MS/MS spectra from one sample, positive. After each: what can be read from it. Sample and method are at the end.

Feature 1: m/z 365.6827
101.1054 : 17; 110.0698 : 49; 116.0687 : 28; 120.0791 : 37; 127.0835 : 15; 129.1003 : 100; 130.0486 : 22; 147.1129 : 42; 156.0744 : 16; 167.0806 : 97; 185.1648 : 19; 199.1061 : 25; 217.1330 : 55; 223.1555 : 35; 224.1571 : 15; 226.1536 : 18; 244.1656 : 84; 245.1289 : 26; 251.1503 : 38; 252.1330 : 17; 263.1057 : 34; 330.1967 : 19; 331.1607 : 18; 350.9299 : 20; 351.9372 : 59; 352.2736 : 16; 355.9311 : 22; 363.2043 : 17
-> Fragments with one fitting formula: 116.0687 C5H10NO2+, 101.1054 C5H13N2+. Retention 262 s.

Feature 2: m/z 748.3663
129.1016 : 19 [C6H13N2O+]; 147.1119 : 11 [C6H15N2O2+]; 185.0929 : 10; 195.1143 : 9; 217.1345 : 18 [C10H21N2OS+]; 226.1546 : 12; 227.1028 : 17; 244.1294 : 24; 244.1644 : 74; 245.1265 : 32 [C14H17N2O2+]; 261.0879 : 12; 314.1682 : 18; 332.1445 : 63; 333.1503 : 13; 341.1834 : 8; 391.2340 : 10; 470.2251 : 17; 479.2086 : 9; 488.2847 : 18; 489.2863 : 11; 526.8998 : 100; 527.4039 : 46 [C30H51N6O2+]; 527.9004 : 18; 528.4005 : 12; 555.3162 : 10; 576.2684 : 17; 746.3721 : 11; 748.3690 : 68 [precursor]
-> Ion formula probably C35H54N7O9S+. Retention 265 s.
Candidates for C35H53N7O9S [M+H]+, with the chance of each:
- CSCCC(NC(=O)C(N)CCC(=O)O)C(=O)N1CCCC1C(=O)NC(Cc1ccccc1)C(=O)N1CCCC1C(=O)NC(CCCCN)C(=O)O: 0.37
- not listed: 0.63

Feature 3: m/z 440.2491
99.0908 : 5 [C5H11N2+]; 100.0723 : 5; 110.0694 : 14 [C5H8N3+]; 115.0852 : 6 [C5H11N2O+]; 116.0684 : 10 [C5H10NO2+]; 120.0792 : 6 [C8H10N+]; 129.1014 : 23 [C6H13N2O+]; 130.0491 : 4 [C5H8NO3+]; 130.1050 : 4; 136.0736 : 5 [C8H10NO+]; 147.0757 : 27 [C5H11N2O3+]; 169.1327 : 12 [C9H17N2O+]; 227.1016 : 4 [C10H15N2O4+]; 244.1289 : 100; 245.1307 : 12; 257.1973 : 4; 351.9358 : 16; 352.2696 : 10 [C18H34N5O2+ (C2O4 lost)]; 367.2689 : 6; 409.2894 : 9; 427.3016 : 17; 440.2531 : 4
-> Ion formula probably C20H34N5O6+. Retention 268 s.
Candidates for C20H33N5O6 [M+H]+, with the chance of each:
- CC(C)C(NC(=O)C1CCCN1)C(=O)N1CCCC1C(=O)NC(CCC(N)=O)C(=O)O (in silico): 0.19
- not listed: 0.81

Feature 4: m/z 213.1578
95.0481 : 5 [C6H7O+]; 95.0835 : 5 [C7H11+]; 96.0789 : 11 [C6H10N+]; 101.1056 : 9 [C5H13N2+]; 102.0890 : 4 [C5H12NO+]; 111.0901 : 8 [C6H11N2+]; 112.0743 : 8 [C6H10NO+]; 114.0903 : 5 [C6H12NO+ (C5H9NO lost)]; 129.1008 : 100 [C6H13N2O+ (C5H8O lost)]; 130.0849 : 11 [C6H12NO2+ (C5H9N lost)]; 130.1018 : 5; 139.0843 : 10 [C7H11N2O+ (C4H10O lost)]; 147.1108 : 5 [C6H15N2O2+ (C5H6 lost)]; 205.1342 : 8
-> Ion formula probably C11H21N2O2+. Retention 269 s.

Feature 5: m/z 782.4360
200.1386 : 11 [C9H18N3O2+]; 228.1333 : 7 [C10H18N3O3+]; 248.1239 : 8; 308.1966 : 10; 325.1856 : 5; 409.2440 : 7; 458.2605 : 8; 555.3135 : 100; 556.3163 : 28; 557.3177 : 5; 782.4390 : 15 [precursor]
-> [M+H]+ of C35H59N9O11; a weak lead is CCC(C)C(NC(=O)C(N)CC(N)=O)C(=O)N1CCCC1C(=O)N1CCCC1C(=O)NC(CC(C)C)C(=O)NC(C(=O)NC(CCC(N)=O)C(=O)O)C(C)O or something close to it. Retention 270 s.
Candidates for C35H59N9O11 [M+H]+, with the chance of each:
- CCC(C)C(NC(=O)C(N)CC(N)=O)C(=O)N1CCCC1C(=O)N1CCCC1C(=O)NC(CC(C)C)C(=O)NC(C(=O)NC(CCC(N)=O)C(=O)O)C(C)O: 0.26
- not listed: 0.74

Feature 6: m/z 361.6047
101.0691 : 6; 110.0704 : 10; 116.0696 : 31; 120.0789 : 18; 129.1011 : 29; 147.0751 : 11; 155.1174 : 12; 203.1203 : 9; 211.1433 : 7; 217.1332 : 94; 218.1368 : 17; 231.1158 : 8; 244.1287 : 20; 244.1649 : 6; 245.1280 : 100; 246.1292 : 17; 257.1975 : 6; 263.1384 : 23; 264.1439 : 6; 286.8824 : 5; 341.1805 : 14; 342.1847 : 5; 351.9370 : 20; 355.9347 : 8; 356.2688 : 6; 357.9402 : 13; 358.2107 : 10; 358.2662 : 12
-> Fragments with one fitting formula: 116.0696 C5H10NO2+, 101.0691 C4H9N2O+. Retention 271 s.

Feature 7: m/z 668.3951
98.0588 : 8 [C5H8NO+]; 110.0697 : 4 [C5H8N3+]; 126.0536 : 12 [C6H8NO2+]; 147.0752 : 13 [C5H11N2O3+]; 167.1167 : 4 [C9H15N2O+]; 183.1492 : 46 [C10H19N2O+]; 195.1127 : 5 [C10H15N2O2+]; 211.1438 : 56; 212.1470 : 9; 231.0979 : 4; 244.1300 : 6; 248.1239 : 24; 263.1061 : 7; 308.1961 : 15; 312.1941 : 8; 388.1857 : 4; 391.2346 : 4 [C20H31N4O4+]; 409.2439 : 9; 421.2805 : 13 [C22H37N4O4+]; 422.2848 : 4; 440.2497 : 8 [C20H34N5O6+]; 458.2607 : 24; 459.2624 : 5; 522.3278 : 10; 537.3044 : 4; 555.3137 : 90; 556.3151 : 21; 668.3967 : 100 [precursor]
-> [M+H]+ of C31H53N7O9; a weak lead is CCC(C)C(N)C(=O)N1CCCC1C(=O)N1CCCC1C(=O)NC(CC(C)C)C(=O)NC(C(=O)NC(CCC(N)=O)C(=O)O)C(C)O or something close to it. Retention 272 s.
Candidates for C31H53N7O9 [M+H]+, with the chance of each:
- CCC(C)C(N)C(=O)N1CCCC1C(=O)N1CCCC1C(=O)NC(CC(C)C)C(=O)NC(C(=O)NC(CCC(N)=O)C(=O)O)C(C)O: 0.37
- CCC(C)C(N)C(=O)N1CCCC1C(=O)N1CCCC1C(=O)NC(C(=O)NC(C(=O)NC(CCC(N)=O)C(=O)O)C(C)O)C(C)CC (in silico): 0.03
- not listed: 0.60

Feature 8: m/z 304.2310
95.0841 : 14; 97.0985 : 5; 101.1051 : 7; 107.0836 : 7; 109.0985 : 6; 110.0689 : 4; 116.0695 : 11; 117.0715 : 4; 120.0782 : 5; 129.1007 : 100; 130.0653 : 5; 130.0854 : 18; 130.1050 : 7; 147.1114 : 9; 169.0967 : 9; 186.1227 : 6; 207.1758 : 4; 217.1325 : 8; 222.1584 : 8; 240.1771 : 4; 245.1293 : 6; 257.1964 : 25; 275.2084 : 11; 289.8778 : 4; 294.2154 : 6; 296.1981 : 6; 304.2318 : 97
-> Fragments with one fitting formula: 116.0695 C5H10NO2+, 101.1051 C5H13N2+, 97.0985 C7H13+. Retention 277 s.

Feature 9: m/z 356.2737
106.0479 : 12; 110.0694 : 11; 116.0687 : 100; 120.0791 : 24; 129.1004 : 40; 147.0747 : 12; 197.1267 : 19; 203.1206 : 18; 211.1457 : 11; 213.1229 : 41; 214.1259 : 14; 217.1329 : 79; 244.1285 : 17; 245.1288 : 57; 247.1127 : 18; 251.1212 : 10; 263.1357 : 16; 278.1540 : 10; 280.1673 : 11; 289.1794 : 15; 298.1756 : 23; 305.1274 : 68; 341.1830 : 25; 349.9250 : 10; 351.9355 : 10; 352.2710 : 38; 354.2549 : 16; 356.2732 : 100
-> Fragments with one fitting formula: 116.0687 C5H10NO2+, 106.0479 C3H8NO3+. Retention 278 s.

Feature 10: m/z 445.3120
99.0899 : 39 [C5H11N2+]; 100.0739 : 13 [C5H10NO+]; 128.1053 : 15 [C7H14NO+]; 141.1122 : 9 [C6H13N4+]; 142.0964 : 12 [C6H12N3O+]; 156.1013 : 6 [C8H14NO2+]; 195.1489 : 7 [C11H19N2O+]; 212.1753 : 11; 237.1700 : 7; 269.1859 : 5; 367.2705 : 18 [C19H35N4O3+ (CH6N2O2 lost)]; 368.2723 : 4; 409.2915 : 50 [C20H37N6O3+ (2 H2O lost)]; 410.2938 : 10; 427.3022 : 100 [C20H39N6O4+ (H2O lost)]; 428.3055 : 20; 445.3128 : 22 [precursor]
-> Ion formula probably C20H41N6O5+. This ion alone may not settle the call. Retention 281 s.

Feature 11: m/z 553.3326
110.0698 : 16 [C5H8N3+]; 120.0791 : 16 [C8H10N+]; 126.0534 : 10 [C6H8NO2+]; 129.1009 : 41 [C6H13N2O+]; 136.0743 : 9 [C8H10NO+]; 183.1487 : 28 [C10H19N2O+]; 185.1655 : 8; 201.1252 : 12 [C14H17O+]; 211.1436 : 36 [C11H19N2O2+]; 212.1025 : 27; 213.0875 : 18; 213.1230 : 29; 217.1331 : 9 [C13H17N2O+]; 229.1543 : 40; 244.1281 : 16; 244.1613 : 9 [C11H22N3O3+]; 247.1129 : 70; 248.1140 : 10; 314.1726 : 8 [C19H24NO3+]; 325.1855 : 9 [C15H25N4O4+]; 343.1982 : 37; 344.1700 : 100; 345.1731 : 22; 346.1662 : 8 [C13H24N5O6+]; 533.9062 : 15; 534.4089 : 17; 540.4105 : 8; 553.3336 : 34 [precursor]
-> Ion C26H45N6O7+, likely [M+H]+ of C26H44N6O7; structure open. A better scan would help confirm this. Retention 281 s.

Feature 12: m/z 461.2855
101.0692 : 6 [C4H9N2O+]; 110.0697 : 100 [C5H8N3+]; 111.0717 : 9; 116.0687 : 5 [C5H10NO2+]; 120.0799 : 6 [C8H10N+]; 128.0695 : 16 [C6H10NO2+]; 129.1009 : 31 [C6H13N2O+]; 136.0734 : 11 [C8H10NO+]; 138.0655 : 11 [C6H8N3O+]; 157.0967 : 5 [C7H13N2O2+]; 170.0808 : 8 [C8H12NO3+]; 178.1342 : 15; 183.1486 : 6 [C10H19N2O+]; 205.0997 : 6 [C16H13+]; 211.1424 : 8 [C11H19N2O2+]; 221.1644 : 7 [C13H21N2O+]; 223.1550 : 69; 224.1566 : 6; 229.1550 : 30; 251.1498 : 80; 252.1537 : 7; 257.1965 : 8; 330.1914 : 9; 356.2744 : 21; 433.2920 : 8 [C22H37N6O3+ (CO lost)]; 441.3181 : 21; 459.3260 : 7; 461.2845 : 14 [precursor]
-> Ion formula probably C23H37N6O4+. Retention 285 s.

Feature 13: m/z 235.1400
95.0468 : 14 [C6H7O+]; 95.0829 : 13 [C7H11+]; 103.0525 : 54 [C8H7+]; 105.0314 : 10 [C7H5O+]; 105.0680 : 100 [C8H9+]; 106.0714 : 10; 107.0476 : 11 [C7H7O+]; 112.0738 : 17 [C6H10NO+]; 115.0531 : 17 [C9H7+]; 117.0679 : 9 [C9H9+]; 120.0789 : 9 [C8H10N+]; 122.0597 : 36 [C7H8NO+]; 122.0966 : 9 [C8H12N+]; 127.0520 : 12 [C10H7+]; 128.0680 : 25 [C6H10NO2+]; 129.1010 : 50 [C6H13N2O+]; 131.0473 : 30 [C9H7O+]; 133.0626 : 13 [C9H9O+]; 139.0860 : 15 [C7H11N2O+ (C6H8O lost)]; 140.0691 : 11 [C7H10NO2+ (C6H9N lost)]; 149.0586 : 16 [C9H9O2+ (C4H10N2 lost)]; 158.0792 : 12; 159.0436 : 50; 173.0593 : 16; 215.1076 : 18; 222.1606 : 10; 232.1347 : 15; 235.1414 : 58 [precursor]
-> Ion formula probably C13H19N2O2+. Retention 292 s.

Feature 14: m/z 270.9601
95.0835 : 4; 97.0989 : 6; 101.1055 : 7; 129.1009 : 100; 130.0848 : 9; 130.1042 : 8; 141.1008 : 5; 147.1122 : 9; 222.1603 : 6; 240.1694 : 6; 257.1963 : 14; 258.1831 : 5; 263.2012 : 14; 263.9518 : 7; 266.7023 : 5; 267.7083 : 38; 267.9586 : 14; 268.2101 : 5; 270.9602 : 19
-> No annotation. Retention 293 s.

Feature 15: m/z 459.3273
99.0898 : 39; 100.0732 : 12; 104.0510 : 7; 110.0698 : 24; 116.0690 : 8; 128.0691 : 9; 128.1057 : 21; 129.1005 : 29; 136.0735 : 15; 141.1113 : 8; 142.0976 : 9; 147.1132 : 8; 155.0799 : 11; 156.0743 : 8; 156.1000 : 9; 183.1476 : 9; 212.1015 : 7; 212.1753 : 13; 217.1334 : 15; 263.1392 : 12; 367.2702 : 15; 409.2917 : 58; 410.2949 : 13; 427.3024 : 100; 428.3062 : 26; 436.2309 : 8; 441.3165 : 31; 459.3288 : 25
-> Neutral losses: H2O to 441.3165, CH4O to 427.3024. Fragments with one fitting formula: 116.0690 C5H10NO2+, 99.0898 C5H11N2+. Ranked ion formulas (unconfirmed): C24H44N4NaO3+ 0.08. Retention 294 s.

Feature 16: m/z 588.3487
116.0693 : 35 [C5H10NO2+]; 120.0791 : 13 [C8H10N+]; 122.0696 : 19 [C6H8N3+]; 129.1011 : 14 [C6H13N2O+]; 183.1491 : 64 [C10H19N2O+]; 199.1071 : 30 [C9H15N2O3+]; 211.1439 : 83; 217.1326 : 33 [C13H17N2O+]; 227.1025 : 46; 229.1174 : 20; 229.1550 : 23; 235.1553 : 42 [C12H19N4O+]; 244.1296 : 16; 245.1273 : 17; 263.1492 : 94; 326.2063 : 62; 327.2074 : 12; 344.1804 : 100; 345.1851 : 19; 360.2013 : 16 [C18H26N5O3+]; 377.1813 : 34 [C18H25N4O5+]; 378.1676 : 32; 445.2896 : 13; 466.2651 : 18; 467.2687 : 12 [C25H35N6O3+]; 473.2864 : 51; 491.2491 : 12; 588.3488 : 66 [precursor]
-> Ion formula probably C29H46N7O6+. Retention 294 s.

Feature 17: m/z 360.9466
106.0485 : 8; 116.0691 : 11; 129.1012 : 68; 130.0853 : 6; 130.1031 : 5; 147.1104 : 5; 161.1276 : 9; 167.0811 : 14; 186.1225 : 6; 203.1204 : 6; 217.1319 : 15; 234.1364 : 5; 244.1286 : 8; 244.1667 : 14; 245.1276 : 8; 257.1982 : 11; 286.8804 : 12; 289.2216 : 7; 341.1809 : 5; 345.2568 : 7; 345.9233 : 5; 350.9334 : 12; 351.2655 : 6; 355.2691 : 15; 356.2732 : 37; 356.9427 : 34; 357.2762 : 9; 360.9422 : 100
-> Fragments with one fitting formula: 116.0691 C5H10NO2+, 106.0485 C3H8NO3+. Retention 295 s.

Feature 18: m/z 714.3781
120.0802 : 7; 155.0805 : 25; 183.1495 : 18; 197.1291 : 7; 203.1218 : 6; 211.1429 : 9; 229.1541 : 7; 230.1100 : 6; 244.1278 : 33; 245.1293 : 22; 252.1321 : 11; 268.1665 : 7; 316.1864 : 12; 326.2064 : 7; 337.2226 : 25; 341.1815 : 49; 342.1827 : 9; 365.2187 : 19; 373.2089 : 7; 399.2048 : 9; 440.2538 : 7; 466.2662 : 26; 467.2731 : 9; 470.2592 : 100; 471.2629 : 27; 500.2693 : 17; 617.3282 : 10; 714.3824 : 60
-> Fragments with one fitting formula: 120.0802 C8H10N+. Retention 295 s.

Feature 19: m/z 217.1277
95.0472 : 9 [C6H7O+]; 96.0789 : 5 [C6H10N+]; 101.1052 : 10 [C5H13N2+]; 103.0525 : 24; 105.0427 : 6 [C6H5N2+]; 105.0678 : 6; 111.0904 : 10 [C6H11N2+]; 112.0733 : 15; 112.0846 : 14 [C5H10N3+]; 115.0528 : 10; 117.0684 : 5; 122.0583 : 15 [C7H8NO+ (CH9N3O2 lost)]; 123.0422 : 5; 129.1011 : 100 [C6H13N2O+ (C2H4N2O2 lost)]; 130.0841 : 5 [C6H12NO2+ (C2H5N3O lost)]; 130.1037 : 7; 131.0483 : 9; 139.0856 : 11 [C7H11N2O+ (CH6N2O2 lost)]; 140.0700 : 17 [C7H10NO2+ (CH7N3O lost)]; 144.1009 : 13 [C7H14NO2+ (CH3N3O lost)]; 158.0800 : 6 [C7H12NO3+ (CH5N3 lost)]; 159.0443 : 14; 161.1288 : 5; 172.1086 : 7; 182.0928 : 11; 200.1032 : 34 [C8H14N3O3+ (NH3 lost)]; 205.1323 : 6; 217.1283 : 6 [precursor]
-> Ion formula probably C8H17N4O3+. Retention 297 s.

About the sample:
Organism: Xenorhabdus
MS platform: impact
Preparation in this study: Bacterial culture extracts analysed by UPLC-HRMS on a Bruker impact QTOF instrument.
Project: Xenorhabdus Photorhabdus GoetheUni
